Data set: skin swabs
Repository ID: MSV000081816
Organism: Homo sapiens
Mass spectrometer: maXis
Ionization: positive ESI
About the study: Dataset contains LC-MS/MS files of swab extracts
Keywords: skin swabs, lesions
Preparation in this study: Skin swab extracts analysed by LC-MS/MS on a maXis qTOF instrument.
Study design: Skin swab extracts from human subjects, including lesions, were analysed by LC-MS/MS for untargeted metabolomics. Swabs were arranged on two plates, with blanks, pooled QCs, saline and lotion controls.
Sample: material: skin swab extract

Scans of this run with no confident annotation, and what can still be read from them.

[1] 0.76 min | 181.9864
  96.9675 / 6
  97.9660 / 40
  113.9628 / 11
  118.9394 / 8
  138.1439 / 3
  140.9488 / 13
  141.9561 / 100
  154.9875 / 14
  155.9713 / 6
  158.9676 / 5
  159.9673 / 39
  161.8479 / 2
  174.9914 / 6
Likely inorganic or metal-containing ion. Estimated probability 0.80.

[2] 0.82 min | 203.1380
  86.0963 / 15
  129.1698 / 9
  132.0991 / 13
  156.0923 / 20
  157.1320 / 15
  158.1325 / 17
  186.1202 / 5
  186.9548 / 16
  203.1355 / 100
Losses from the precursor: CH2O2 to 157.1320. Small ions: 86.0963 C5H12N+. Commonly read as 86.0963 (leucine or isoleucine immonium), though other structures fit. Formula: undetermined. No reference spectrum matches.

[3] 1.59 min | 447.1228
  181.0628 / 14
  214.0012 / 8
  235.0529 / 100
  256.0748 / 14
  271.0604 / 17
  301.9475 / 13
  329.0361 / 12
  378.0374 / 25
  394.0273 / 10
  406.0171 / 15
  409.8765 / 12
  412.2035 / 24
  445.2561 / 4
Tentative formulas, best first: C21H23N2O7S+ (score 0.08, explains 52%). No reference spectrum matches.
